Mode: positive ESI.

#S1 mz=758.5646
m/z 98.9769;1% / 104.1030;2% / 124.9981;6% = C2H6O4P+ / 184.0750;8% = C12H10NO+ / 185.0736;1% / 755.2205;1% / 755.5527;1% / 756.5453;3% / 758.5665;100% = C42H81NO8P+ precursor.
Identity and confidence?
Likely the lipid PC 34:2 (C42H80NO8P, [M+H]+). Confidence 0.81. tR 8.6 min.

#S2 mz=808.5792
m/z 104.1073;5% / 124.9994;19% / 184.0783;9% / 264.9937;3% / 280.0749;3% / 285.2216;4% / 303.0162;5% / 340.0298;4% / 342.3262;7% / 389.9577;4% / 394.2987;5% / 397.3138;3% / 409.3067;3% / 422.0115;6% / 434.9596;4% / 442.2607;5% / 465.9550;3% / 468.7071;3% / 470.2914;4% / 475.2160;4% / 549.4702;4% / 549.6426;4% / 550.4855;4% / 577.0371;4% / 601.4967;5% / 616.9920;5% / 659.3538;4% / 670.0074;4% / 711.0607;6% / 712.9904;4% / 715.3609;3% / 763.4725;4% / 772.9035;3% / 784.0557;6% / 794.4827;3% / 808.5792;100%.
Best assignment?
Tentative composition C46H83NO8P+. A better scan would help confirm this. tR 8.7 min.

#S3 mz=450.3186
m/z 95.0761;4% / 97.0674;2% / 98.9809;2% / 103.0562;2% / 107.0799;6% / 109.0959;3% / 119.0861;5% / 121.0998;2% / 125.0190;4% / 134.1047;2% / 244.2122;2% / 266.1726;2% / 306.2079;3% / 321.2563;5% = C24H33+ loss of C2H11NO5 / 335.1474;2% / 339.2637;17% / 340.2730;3% / 414.2985;100% = C26H40NO3+ loss of 2 H2O / 414.4419;4% / 415.2958;21% / 416.2930;7% / 417.4294;2% / 432.3029;5%.
Best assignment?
Tentative composition C26H44NO5+. Another ion of the same compound would help confirm this. Confidence 0.68. tR 8.4 min.

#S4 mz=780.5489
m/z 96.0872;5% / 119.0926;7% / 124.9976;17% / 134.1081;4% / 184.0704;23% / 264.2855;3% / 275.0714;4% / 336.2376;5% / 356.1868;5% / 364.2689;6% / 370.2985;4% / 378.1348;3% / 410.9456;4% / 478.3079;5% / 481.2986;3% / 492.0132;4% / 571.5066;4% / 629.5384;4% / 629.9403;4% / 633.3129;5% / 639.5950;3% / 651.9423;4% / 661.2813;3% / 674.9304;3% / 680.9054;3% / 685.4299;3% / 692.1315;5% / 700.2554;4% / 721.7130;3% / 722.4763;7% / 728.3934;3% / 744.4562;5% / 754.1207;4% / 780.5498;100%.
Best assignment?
Tentative composition C44H79NO8P+. tR 8.7 min.

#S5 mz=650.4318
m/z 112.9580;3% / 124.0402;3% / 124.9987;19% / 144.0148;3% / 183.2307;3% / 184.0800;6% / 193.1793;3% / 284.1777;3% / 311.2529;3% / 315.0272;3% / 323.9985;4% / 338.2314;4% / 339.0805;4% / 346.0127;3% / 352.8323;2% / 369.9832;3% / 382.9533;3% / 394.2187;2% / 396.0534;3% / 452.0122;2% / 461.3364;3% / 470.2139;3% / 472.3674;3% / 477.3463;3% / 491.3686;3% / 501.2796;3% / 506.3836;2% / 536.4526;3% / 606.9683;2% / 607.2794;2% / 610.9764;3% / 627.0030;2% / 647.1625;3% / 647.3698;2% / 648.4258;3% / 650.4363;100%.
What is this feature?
Tentative composition C33H65NO9P+. A better scan would help confirm this. tR 8.9 min.

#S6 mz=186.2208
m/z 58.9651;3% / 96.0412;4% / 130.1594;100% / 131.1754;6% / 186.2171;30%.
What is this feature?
The ion is C12H28N+. A better scan would help confirm this. tR 7.4 min.

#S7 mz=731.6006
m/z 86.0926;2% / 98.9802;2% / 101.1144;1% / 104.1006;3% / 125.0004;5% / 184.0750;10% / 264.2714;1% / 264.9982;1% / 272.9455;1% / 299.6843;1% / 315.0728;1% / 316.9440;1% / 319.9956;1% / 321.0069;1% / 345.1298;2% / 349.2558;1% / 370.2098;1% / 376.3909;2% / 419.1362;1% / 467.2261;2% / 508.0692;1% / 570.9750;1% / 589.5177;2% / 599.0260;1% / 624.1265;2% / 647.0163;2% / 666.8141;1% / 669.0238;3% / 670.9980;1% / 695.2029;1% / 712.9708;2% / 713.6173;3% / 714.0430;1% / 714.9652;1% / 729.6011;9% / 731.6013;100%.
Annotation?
Tentative composition C41H84N2O6P+. tR 8.5 min.

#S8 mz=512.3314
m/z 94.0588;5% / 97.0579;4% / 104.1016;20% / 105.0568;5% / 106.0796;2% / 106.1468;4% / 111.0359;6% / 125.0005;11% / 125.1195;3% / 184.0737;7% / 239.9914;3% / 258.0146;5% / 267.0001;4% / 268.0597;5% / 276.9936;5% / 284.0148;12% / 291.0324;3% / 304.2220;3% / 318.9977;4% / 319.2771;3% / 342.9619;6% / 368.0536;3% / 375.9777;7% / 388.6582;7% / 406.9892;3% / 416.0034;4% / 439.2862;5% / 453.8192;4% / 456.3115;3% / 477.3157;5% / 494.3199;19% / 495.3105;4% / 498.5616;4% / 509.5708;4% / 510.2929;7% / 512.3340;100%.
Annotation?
Tentative composition C24H51NO8P+. tR 8.1 min.

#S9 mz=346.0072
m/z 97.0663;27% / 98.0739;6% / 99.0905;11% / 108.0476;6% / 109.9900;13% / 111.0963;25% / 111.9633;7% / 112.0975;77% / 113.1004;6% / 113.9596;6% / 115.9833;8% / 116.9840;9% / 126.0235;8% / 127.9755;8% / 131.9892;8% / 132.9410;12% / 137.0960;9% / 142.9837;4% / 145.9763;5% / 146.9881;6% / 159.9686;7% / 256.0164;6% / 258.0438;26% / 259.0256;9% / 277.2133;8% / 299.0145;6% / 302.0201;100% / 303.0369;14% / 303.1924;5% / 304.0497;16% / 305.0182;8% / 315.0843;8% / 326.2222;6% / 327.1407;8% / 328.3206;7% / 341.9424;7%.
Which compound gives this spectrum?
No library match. No confident formula. Fragments with one fitting formula: 137.0960 C9H13O+, 99.0905 C5H11N2+. tR 7.9 min.

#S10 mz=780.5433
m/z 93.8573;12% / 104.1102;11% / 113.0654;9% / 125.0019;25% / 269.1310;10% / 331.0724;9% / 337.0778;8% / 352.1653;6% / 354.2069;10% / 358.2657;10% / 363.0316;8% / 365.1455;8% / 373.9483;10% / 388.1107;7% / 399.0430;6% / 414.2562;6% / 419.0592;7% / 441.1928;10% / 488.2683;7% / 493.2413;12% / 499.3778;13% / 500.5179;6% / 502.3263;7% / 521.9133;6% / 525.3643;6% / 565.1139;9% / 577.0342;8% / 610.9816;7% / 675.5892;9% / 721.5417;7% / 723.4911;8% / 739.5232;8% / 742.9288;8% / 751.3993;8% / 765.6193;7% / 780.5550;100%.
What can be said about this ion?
Tentative composition C42H80NNaO8P+. Another ion of the same compound would help confirm this. tR 8.4 min.

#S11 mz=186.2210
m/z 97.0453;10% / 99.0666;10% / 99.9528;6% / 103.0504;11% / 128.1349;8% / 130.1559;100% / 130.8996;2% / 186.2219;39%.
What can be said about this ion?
The ion is C12H28N+. A better scan would help confirm this. Some main peaks are unassigned, so the spectrum may be mixed. tR 7.4 min.

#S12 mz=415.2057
m/z 91.0396;9% / 98.9838;9% / 104.0697;13% / 105.0734;17% / 107.0823;20% / 109.1176;7% / 112.0294;5% / 117.0654;9% / 118.9116;4% / 118.9729;5% = C4NaO3+ / 119.0853;100% = C9H11+ / 120.1129;6% / 123.1101;11% / 125.0015;8% / 128.0016;8% / 138.0158;7% / 271.0446;12% / 278.0184;4% / 285.0074;2% / 285.2877;5% / 310.2690;8% / 318.0660;10% / 321.0646;3% / 324.0273;16% / 346.0096;9% / 361.2614;10% / 370.0745;12% / 372.1181;9% / 379.2761;8% / 397.4148;6% / 406.2142;5%.
Annotation?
Tentative composition C22H32NaO6+. Confidence 0.60. tR 8.7 min.

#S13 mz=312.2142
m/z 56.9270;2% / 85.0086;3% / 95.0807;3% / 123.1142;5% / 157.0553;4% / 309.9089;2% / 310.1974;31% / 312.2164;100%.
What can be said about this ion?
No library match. Formula candidates: C17H30NO4+ (score 0.22, explains 35%). tR 7.1 min.

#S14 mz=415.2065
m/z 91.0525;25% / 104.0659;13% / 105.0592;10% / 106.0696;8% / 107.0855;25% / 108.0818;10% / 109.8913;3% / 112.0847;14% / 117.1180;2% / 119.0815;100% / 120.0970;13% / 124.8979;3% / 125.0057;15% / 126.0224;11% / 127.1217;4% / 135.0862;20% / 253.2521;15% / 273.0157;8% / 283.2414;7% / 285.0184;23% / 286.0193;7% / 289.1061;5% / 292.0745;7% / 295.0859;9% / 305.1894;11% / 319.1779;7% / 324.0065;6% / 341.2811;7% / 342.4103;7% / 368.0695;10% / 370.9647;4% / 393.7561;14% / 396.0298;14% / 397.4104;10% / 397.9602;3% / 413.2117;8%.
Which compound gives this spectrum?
The ion is C22H32NaO6+. A better scan would help confirm this. tR 8.8 min.

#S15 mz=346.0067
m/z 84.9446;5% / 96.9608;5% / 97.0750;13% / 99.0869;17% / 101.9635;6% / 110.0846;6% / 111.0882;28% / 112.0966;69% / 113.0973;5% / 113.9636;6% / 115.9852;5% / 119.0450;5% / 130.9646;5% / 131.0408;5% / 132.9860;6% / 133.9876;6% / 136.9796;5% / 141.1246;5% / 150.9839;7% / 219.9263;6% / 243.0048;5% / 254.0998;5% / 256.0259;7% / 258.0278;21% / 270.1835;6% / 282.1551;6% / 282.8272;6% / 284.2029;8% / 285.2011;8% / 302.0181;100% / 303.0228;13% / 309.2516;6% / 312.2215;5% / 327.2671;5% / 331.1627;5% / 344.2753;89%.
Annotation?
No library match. No confident formula. Precursor loses CO2 to 302.0181. Fragments with one fitting formula: 97.0750 C5H9N2+. tR 8.5 min.

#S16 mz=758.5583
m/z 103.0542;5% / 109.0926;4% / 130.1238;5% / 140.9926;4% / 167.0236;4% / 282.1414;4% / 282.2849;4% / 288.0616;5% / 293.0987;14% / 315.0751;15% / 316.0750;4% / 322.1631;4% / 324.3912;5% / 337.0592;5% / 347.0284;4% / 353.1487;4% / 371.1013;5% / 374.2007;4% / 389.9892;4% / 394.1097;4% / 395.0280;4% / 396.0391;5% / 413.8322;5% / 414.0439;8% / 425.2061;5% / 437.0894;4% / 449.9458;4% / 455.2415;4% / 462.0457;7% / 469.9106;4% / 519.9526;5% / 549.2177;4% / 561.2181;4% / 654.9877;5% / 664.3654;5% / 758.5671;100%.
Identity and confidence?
Tentative composition C42H81NO8P+. A better scan would help confirm this. tR 7.5 min.

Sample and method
Species: Homo sapiens
Mass spectrometer: micrOTOF-Q II
Title: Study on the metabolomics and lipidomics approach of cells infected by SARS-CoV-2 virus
